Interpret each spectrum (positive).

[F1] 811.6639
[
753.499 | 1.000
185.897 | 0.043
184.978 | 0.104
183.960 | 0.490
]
Tentative composition C47H92N2O6P+. This scan alone may not settle the call. Much of the strong signal is not assigned to this ion. It comes off at 19.3 min.

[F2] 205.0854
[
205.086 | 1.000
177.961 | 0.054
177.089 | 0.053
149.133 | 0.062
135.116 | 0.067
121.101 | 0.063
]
Tentative composition C12H13O3+. This scan alone may not settle the call. It comes off at 18.0 min.

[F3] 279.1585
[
149.023 | 1.000 "C8H5O3+"
]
Ion C16H23O4+, likely [M+H]+ of C16H22O4; structure open. It comes off at 18.6 min.
Candidates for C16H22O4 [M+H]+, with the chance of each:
  Dibutyl phthalate, CCCCOC(=O)c1ccccc1C(=O)OCCCC (0.27)
  Diisobutyl phthalate, CC(C)COC(=O)c1ccccc1C(=O)OCC(C)C (0.07)
  Octyl hydrogen phthalate, CCCCCCCCOC(=O)c1ccccc1C(=O)O (0.05)
  none of these (0.61)

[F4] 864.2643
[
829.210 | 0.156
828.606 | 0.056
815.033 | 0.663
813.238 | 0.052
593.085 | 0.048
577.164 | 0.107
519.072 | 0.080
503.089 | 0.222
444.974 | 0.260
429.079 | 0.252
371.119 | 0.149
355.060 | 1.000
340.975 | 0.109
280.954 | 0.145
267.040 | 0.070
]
Likely siloxane background ion. This scan alone may not settle the call. It comes off at 18.8 min.

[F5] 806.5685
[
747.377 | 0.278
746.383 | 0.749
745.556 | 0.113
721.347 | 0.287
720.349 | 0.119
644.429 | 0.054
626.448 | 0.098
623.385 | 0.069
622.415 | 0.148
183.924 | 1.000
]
Tentative composition C46H81NO8P+. This scan alone may not settle the call. Much of the strong signal is not assigned to this ion. It comes off at 18.0 min.

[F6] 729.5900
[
711.584 | 0.138
681.127 | 0.336
237.069 | 0.053
184.037 | 1.000 "C4H11NO5P+"
]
Ion C41H82N2O6P+, likely [M+H]+ of C41H81N2O6P; structure open. It comes off at 18.5 min.

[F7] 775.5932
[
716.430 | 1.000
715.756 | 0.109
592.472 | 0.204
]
Tentative composition C42H84N2O8P+. Much of the strong signal is not assigned to this ion. It comes off at 19.3 min.

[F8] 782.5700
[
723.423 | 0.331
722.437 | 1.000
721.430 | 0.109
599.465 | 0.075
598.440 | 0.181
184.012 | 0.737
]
Tentative composition C44H81NO8P+. Much of the strong signal is not assigned to this ion. It comes off at 19.2 min.

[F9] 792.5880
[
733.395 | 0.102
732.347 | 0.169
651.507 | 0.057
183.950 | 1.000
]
Tentative composition C46H83NO7P+. Much of the strong signal is not assigned to this ion. It comes off at 19.4 min.

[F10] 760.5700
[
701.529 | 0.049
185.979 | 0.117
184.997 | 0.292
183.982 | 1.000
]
Tentative composition C45H78NO8+. This scan alone may not settle the call. Much of the strong signal is not assigned to this ion. It comes off at 19.3 min.

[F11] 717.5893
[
699.550 | 0.137
593.511 | 0.145
592.505 | 0.081 "C33H71NO5P+"
576.474 | 0.709 "C32H67NO5P+"
575.596 | 0.068
184.029 | 1.000 "C8H9O3P+•"
]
Likely the lipid SM 35:1;O2 (C40H81N2O6P, [M+H]+). This scan alone may not settle the call. It comes off at 19.4 min.

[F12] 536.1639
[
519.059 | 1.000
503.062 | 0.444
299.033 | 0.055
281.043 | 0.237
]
Likely siloxane background ion. This scan alone may not settle the call. It comes off at 18.7 min.

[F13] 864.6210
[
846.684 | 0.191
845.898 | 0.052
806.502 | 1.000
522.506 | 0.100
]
Tentative composition C46H88NO13+. The selected precursor is its M+2 isotope peak. It comes off at 18.3 min.

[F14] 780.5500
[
780.551 | 0.462 "C42H80NNaO8P+ (precursor)"
721.478 | 0.707 "C39H71NaO8P+"
597.486 | 1.000
575.504 | 0.320 "C37H67O4+"
465.238 | 0.040 "C23H39NaO6P+"
146.982 | 0.573 "C2H5NaO4P+"
]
Ion C42H80NNaO8P+, likely [M+Na]+ of C42H80NO8P; structure open. It comes off at 18.8 min.

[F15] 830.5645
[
771.495 | 0.151 "C43H73NaO8P+"
647.501 | 1.000
625.520 | 0.259 "C41H69O4+"
146.982 | 0.586 "C2H5NaO4P+"
]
Ion C46H82NNaO8P+, likely [M+Na]+ of C46H82NO8P; structure open. It comes off at 18.8 min.

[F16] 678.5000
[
537.387 | 1.000 "C36H54ClO+"
536.641 | 0.226
535.468 | 0.126
]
Tentative composition C44H69ClNO2+. This scan alone may not settle the call. It comes off at 18.0 min.

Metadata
Species: Homo sapiens
Mass spectrometer: LTQ Velos ETD
Method: LC-MS/MS lipidomics, positive mode
Material: blood plasma
Clinical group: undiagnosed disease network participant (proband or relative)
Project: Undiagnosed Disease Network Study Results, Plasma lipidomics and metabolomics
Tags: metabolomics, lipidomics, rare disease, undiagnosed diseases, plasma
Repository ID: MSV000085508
